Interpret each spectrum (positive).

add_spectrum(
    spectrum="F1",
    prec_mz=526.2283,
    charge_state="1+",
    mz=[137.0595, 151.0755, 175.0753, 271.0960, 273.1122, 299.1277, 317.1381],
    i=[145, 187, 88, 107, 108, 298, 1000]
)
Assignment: Tentatively 4,7'-Epoxy-3'-methoxy-4',5,9,9'-lignanetetrol 9'-glucoside, COc1cc(C2Oc3c(O)cc(CCCO)cc3C2COC2OC(CO)C(O)C(O)C2O)ccc1O or a related isomer (C25H32O11, [M+NH4]+). Estimated probability 0.52. Observed at 3.6 min.
Annotated peaks: 137.0595: C8H9O2+; 151.0755: C9H11O2+; 175.0753: C11H11O2+; 271.0960: C16H15O4+; 273.1122: C16H17O4+; 299.1277: C18H19O4+; 317.1381: C18H21O5+
Structure candidates for C25H32O11 [M+NH4]+, most likely first: 4,7'-Epoxy-3'-methoxy-4',5,9,9'-lignanetetrol 9'-glucoside, COc1cc(C2Oc3c(O)cc(CCCO)cc3C2COC2OC(CO)C(O)C(O)C2O)ccc1O: 0.28; Massonianoside D, COc1cc(C2Oc3c(O)cc(CCCO)cc3C2CO)ccc1OC1OC(CO)C(O)C(O)C1O: 0.04; not listed: 0.68

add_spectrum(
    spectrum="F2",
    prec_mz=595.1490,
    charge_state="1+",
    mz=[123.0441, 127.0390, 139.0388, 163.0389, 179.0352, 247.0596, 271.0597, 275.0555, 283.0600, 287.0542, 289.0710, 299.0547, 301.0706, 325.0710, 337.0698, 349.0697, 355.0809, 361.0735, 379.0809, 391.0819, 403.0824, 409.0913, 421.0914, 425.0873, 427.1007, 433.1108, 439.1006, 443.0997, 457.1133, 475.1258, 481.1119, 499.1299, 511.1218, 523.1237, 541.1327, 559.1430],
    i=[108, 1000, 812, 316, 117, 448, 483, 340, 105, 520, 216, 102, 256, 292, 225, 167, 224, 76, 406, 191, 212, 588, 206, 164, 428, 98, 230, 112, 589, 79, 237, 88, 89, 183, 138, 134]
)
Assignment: Fragments with one fitting formula: 139.0388 C7H7O3+, 127.0390 C6H7O3+, 123.0441 C7H7O2+. Candidate ion formulas, none certain: C28H27N4O9S+ (score 0.09, explains 100%). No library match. Observed at 3.6 min.

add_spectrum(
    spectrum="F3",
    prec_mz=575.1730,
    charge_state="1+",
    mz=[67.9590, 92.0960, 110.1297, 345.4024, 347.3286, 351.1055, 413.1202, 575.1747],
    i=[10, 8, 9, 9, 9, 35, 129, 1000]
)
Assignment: Best ion formula, uncertain: C26H32NaO13+. Estimated probability 0.83. Observed at 3.6 min.
Annotated peaks: 351.1055: C15H20NaO8+; 413.1202: C20H22NaO8+; 575.1747: precursor

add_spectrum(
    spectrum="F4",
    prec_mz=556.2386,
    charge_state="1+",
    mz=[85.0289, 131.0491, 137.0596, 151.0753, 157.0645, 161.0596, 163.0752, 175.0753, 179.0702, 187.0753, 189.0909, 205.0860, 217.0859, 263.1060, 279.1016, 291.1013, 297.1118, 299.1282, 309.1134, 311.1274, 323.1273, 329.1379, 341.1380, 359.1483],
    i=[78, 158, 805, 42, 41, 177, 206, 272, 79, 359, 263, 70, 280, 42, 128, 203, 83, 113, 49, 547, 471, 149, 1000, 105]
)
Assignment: Ion formula C26H38NO12+; adduct and structure open. Estimated probability 1.00. Observed at 3.6 min.
Annotated peaks: 85.0289: C4H5O2+; 131.0491: C9H7O+; 137.0596: C8H9O2+; 151.0753: C9H11O2+; 157.0645: C11H9O+; 161.0596: C10H9O2+; 163.0752: C10H11O2+; 175.0753: C11H11O2+; 179.0702: C10H11O3+; 187.0753: C12H11O2+; 189.0909: C12H13O2+; 205.0860: C12H13O3+; 217.0859: C13H13O3+; 279.1016: C18H15O3+; 291.1013: C19H15O3+; 297.1118: C18H17O4+; 299.1282: C18H19O4+; 329.1379: C19H21O5+

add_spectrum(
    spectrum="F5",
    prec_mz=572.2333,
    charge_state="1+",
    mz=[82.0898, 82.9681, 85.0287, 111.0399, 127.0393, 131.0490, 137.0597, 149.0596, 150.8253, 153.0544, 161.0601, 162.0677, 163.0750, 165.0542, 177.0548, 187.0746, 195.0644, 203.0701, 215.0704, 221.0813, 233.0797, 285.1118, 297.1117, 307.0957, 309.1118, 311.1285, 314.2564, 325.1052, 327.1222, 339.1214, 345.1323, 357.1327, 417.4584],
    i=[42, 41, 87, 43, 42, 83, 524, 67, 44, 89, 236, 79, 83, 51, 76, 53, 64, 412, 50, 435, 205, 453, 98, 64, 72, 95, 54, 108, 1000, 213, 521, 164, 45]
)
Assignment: Likely formula C26H34O13 ([M+NH4]+, ion C26H38NO13+). Observed at 3.6 min.

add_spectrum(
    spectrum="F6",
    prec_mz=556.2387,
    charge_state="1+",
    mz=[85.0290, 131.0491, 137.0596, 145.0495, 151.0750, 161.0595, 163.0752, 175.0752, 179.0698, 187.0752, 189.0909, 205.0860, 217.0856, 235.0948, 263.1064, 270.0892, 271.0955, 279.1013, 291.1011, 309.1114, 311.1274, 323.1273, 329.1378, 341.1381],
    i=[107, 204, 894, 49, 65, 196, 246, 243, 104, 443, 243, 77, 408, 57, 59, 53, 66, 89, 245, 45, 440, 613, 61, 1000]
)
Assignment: Ion formula C26H38NO12+; adduct and structure open. Estimated probability 1.00. Observed at 3.6 min.
Annotated peaks: 85.0290: C4H5O2+; 131.0491: C9H7O+; 137.0596: C8H9O2+; 145.0495: C6H9O4+; 151.0750: C9H11O2+; 161.0595: C10H9O2+; 163.0752: C10H11O2+; 175.0752: C11H11O2+; 179.0698: C10H11O3+; 187.0752: C12H11O2+; 189.0909: C12H13O2+; 205.0860: C12H13O3+; 217.0856: C13H13O3+; 263.1064: C18H15O2+; 279.1013: C18H15O3+; 291.1011: C19H15O3+; 329.1378: C19H21O5+

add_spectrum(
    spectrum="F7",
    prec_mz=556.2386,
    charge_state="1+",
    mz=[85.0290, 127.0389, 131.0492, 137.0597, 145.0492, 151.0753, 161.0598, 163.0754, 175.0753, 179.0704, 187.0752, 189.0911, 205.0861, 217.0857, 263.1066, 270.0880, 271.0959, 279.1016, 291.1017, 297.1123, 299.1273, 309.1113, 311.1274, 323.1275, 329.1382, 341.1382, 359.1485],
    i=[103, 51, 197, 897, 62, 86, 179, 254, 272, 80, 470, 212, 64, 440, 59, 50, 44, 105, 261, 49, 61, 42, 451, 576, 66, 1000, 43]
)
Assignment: Ion formula C26H38NO12+; adduct and structure open. Class: Lignan glycosides. Estimated probability 1.00. Observed at 3.7 min.
Annotated peaks: 85.0290: C4H5O2+; 127.0389: C6H7O3+; 131.0492: C9H7O+; 137.0597: C8H9O2+; 145.0492: C6H9O4+; 151.0753: C9H11O2+; 161.0598: C10H9O2+; 163.0754: C10H11O2+; 175.0753: C11H11O2+; 179.0704: C10H11O3+; 187.0752: C12H11O2+; 189.0911: C12H13O2+; 205.0861: C12H13O3+; 217.0857: C13H13O3+; 263.1066: C18H15O2+; 271.0959: C16H15O4+; 279.1016: C18H15O3+; 291.1017: C19H15O3+; 297.1123: C18H17O4+; 299.1273: C18H19O4+; 329.1382: C19H21O5+; 359.1485: C20H23O6+

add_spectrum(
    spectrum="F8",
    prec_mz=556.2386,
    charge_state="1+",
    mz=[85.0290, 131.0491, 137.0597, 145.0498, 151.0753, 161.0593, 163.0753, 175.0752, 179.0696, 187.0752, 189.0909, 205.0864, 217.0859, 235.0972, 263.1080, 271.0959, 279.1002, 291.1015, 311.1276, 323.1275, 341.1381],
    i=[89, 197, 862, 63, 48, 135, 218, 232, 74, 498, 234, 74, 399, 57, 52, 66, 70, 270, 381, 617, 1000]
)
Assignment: Ion formula C26H38NO12+; adduct and structure open. Estimated probability 1.00. Observed at 3.7 min.
Annotated peaks: 85.0290: C4H5O2+; 131.0491: C9H7O+; 137.0597: C8H9O2+; 145.0498: C6H9O4+; 151.0753: C9H11O2+; 161.0593: C10H9O2+; 163.0753: C10H11O2+; 175.0752: C11H11O2+; 179.0696: C10H11O3+; 187.0752: C12H11O2+; 189.0909: C12H13O2+; 205.0864: C12H13O3+; 217.0859: C13H13O3+; 235.0972: C13H15O4+; 263.1080: C18H15O2+; 271.0959: C16H15O4+; 291.1015: C19H15O3+

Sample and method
Organism: Ginkgo biloba
MS platform: Orbitrap Fusion
Run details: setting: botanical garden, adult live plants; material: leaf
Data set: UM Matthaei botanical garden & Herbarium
